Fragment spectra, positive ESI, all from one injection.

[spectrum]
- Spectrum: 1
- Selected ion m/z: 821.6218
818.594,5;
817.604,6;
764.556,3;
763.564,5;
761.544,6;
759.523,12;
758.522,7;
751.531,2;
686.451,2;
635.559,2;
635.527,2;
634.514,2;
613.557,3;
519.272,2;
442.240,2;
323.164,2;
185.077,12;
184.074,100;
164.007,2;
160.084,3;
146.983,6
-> A weak lead: PC O-40:6, C48H86NO7P, [M+H]+. The selected precursor is its M+1 isotope peak. (p = 0.52). Observed at 13.1 min.

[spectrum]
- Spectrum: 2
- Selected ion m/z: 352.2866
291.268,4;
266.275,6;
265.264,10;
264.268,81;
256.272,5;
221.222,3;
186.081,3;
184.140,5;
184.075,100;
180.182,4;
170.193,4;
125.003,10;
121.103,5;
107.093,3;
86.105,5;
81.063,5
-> Formula candidates: C21H38NO3+ (score 0.17, explains 42%). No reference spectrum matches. Observed at 9.2 min.

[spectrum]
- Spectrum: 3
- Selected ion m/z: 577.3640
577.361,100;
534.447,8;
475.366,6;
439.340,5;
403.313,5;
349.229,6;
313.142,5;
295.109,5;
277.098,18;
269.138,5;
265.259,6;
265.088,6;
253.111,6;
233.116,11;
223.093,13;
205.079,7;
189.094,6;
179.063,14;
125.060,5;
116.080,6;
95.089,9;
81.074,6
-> Fragments with one fitting formula: 125.060 C7H9O2+, 116.080 C4H10N3O+. No confident formula. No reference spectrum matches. Observed at 9.3 min.

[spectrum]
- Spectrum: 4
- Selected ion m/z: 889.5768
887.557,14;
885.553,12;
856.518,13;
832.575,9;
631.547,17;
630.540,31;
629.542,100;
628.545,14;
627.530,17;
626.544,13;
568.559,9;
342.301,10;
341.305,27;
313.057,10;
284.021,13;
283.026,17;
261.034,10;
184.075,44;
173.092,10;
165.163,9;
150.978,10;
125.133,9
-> Fragments with one fitting formula: 165.163 C12H21+, 125.133 C9H17+. No confident formula. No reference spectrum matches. Observed at 13.3 min.

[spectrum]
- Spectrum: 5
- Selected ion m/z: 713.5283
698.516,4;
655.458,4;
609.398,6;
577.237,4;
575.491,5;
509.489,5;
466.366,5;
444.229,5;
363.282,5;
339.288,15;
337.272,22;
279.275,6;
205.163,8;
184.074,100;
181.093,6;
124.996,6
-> A weak lead: PC O-32:4, C40H74NO7P, [M+H]+. The selected precursor is its M+1 isotope peak. (p = 0.60). Observed at 10.5 min.

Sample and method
Organism: Homo sapiens
Mass spectrometer: maXis
Method: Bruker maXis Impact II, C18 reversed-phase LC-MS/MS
Extract: ethyl acetate and methanol
Material: sputum
Clinical group: cystic fibrosis
Project: Longitudinal CF Sputum Samples
